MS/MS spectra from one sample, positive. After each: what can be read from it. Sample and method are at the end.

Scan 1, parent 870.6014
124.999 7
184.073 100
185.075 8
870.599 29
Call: Best ion formula, uncertain: C51H85NO8P+. Retention time: 12.6 min.
Assigned peaks: 124.999 C2H6O4P+ | 184.073 C5H15NO4P+ | 870.599 C51H85NO8P+ precursor

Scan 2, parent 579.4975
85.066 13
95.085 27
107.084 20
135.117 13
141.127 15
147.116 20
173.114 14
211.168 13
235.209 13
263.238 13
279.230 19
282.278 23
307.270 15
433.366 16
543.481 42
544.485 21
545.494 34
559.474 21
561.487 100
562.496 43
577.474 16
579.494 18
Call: The ion is C36H67O5+. Retention time: 12.8 min.

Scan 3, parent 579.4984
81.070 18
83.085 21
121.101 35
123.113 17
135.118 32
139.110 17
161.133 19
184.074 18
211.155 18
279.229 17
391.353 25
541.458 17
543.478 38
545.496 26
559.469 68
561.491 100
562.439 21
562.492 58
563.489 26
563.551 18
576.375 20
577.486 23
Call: Best ion formula, uncertain: C36H67O5+. Retention time: 12.8 min.

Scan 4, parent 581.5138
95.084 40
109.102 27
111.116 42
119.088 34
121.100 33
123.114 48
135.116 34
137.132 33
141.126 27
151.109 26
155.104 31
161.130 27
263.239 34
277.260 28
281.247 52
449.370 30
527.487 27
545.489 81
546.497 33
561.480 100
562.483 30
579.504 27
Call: Best ion formula, uncertain: C36H69O5+. Some main peaks are unassigned, so the spectrum may be mixed. Retention time: 13.0 min.

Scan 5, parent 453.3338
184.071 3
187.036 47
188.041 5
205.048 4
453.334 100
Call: Best ion formula, uncertain: C28H46NaO3+. This ion alone may not settle the call. Confidence 0.84. Retention time: 13.0 min.
Assigned peaks: 187.036 C9H8NaO3+ | 453.334 C28H46NaO3+ precursor

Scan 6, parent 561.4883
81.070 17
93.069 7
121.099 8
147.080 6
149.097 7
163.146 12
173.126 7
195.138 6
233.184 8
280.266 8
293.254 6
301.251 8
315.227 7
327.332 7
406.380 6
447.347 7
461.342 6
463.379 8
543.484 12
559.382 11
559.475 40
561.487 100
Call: Best ion formula, uncertain: C36H65O4+. This scan alone may not settle the call. Retention time: 12.8 min.

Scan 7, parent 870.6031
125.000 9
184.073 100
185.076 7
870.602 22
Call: Best ion formula, uncertain: C51H85NO8P+. Confidence 0.89. Retention time: 12.6 min.
Assigned peaks: 125.000 C2H6O4P+ | 184.073 C5H15NO4P+ | 870.602 C51H85NO8P+ precursor

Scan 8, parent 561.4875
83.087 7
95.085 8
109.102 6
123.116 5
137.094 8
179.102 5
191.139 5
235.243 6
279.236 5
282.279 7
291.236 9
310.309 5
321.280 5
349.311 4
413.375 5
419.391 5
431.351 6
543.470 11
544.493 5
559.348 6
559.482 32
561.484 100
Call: Best ion formula, uncertain: C36H65O4+. Retention time: 12.8 min.

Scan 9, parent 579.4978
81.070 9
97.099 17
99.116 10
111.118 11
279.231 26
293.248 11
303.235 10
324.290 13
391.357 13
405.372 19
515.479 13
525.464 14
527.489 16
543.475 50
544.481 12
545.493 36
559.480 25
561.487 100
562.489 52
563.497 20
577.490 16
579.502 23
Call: C36H67O5+; most likely C36H66O5 as [M+H]+. No structure assigned. Confidence 0.77. Retention time: 12.8 min.
Assigned peaks: 81.070 C6H9+ | 99.116 C7H15+ | 279.231 C18H31O2+ | 293.248 C19H33O2+ | 391.357 C26H47O2+ | 405.372 C27H49O2+ | 525.464 C36H61O2+ (3 H2O lost) | 543.475 C36H63O3+ (2 H2O lost) | 561.487 C36H65O4+ (H2O lost) | 579.502 C36H67O5+ precursor

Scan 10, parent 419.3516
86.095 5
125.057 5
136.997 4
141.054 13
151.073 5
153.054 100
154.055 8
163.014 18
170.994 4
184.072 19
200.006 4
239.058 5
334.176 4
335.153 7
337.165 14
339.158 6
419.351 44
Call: Best ion formula, uncertain: C27H47O3+. Class: Prenol lipids. Confidence 0.57. Retention time: 12.7 min.
Assigned peaks: 141.054 C7H9O3+ | 153.054 C8H9O3+ | 419.351 C27H47O3+ precursor

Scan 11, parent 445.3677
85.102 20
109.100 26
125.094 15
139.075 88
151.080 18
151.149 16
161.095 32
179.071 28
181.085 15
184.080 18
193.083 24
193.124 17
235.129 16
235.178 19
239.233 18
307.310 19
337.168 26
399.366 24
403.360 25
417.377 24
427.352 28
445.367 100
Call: Best ion formula, uncertain: C29H49O3+. Retention time: 12.7 min.

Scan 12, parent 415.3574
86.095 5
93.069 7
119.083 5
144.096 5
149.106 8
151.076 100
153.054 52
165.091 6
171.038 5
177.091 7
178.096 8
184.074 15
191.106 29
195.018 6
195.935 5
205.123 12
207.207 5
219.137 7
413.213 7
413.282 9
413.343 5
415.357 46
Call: Best ion formula, uncertain: C28H47O2+. This scan alone may not settle the call. Retention time: 12.6 min.

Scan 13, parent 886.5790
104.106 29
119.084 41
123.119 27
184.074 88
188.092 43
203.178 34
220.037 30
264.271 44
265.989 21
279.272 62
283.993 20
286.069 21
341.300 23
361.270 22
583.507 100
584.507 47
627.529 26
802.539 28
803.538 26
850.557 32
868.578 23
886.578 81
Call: Best ion formula, uncertain: C47H85NO12P+. This scan alone may not settle the call. Retention time: 12.9 min.

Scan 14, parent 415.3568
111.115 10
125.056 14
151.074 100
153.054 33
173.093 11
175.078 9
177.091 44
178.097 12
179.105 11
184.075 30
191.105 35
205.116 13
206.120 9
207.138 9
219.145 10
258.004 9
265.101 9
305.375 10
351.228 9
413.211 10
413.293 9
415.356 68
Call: Best ion formula, uncertain: C28H47O2+. Retention time: 12.7 min.

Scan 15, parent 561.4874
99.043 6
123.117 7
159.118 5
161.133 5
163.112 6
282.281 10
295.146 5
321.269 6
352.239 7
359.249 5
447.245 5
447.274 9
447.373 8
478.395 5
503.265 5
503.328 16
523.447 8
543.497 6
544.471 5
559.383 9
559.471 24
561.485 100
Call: Best ion formula, uncertain: C36H65O4+. Retention time: 12.9 min.

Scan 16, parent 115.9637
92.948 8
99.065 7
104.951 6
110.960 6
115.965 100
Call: Likely inorganic or metal-containing ion. Confidence 0.65. Retention time: 13.0 min.

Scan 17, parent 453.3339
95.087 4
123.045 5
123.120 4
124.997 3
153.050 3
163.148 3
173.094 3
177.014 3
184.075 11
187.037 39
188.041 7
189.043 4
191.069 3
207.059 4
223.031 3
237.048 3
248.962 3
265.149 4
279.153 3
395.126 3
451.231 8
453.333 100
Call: Best ion formula, uncertain: C28H46NaO3+. This ion alone may not settle the call. Retention time: 12.9 min.

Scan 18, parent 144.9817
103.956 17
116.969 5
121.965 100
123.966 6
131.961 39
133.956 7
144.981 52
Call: Likely inorganic or metal-containing ion. Confidence 0.80. Retention time: 12.9 min.

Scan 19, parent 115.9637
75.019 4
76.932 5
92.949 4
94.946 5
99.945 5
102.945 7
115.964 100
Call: Likely inorganic or metal-containing ion. Confidence 0.80. Retention time: 13.0 min.

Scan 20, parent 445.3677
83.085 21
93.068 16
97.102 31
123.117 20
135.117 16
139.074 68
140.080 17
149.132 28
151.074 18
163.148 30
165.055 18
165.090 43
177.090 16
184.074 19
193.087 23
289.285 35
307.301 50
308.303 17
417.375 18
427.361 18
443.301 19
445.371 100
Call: By mass alone: 163.148 C12H19+, 149.132 C11H17+, 135.117 C10H15+, 123.117 C9H15+, 83.085 C6H11+. Retention time: 13.0 min.

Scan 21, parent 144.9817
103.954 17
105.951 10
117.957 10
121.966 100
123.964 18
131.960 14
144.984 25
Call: Likely inorganic or metal-containing ion. Confidence 0.80. Retention time: 13.0 min.

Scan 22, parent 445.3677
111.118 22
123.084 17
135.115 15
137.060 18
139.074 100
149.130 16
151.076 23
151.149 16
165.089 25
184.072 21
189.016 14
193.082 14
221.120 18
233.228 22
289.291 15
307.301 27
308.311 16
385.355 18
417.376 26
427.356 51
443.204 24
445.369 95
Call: Precursor loses H2O to 427.356. Retention time: 12.7 min.

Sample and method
Species: Homo sapiens
Mass spectrometer: maXis 4G
Preparation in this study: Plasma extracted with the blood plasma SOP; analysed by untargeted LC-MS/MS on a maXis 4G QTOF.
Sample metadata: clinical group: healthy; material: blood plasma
Data set: Nobel twin study blood plasma
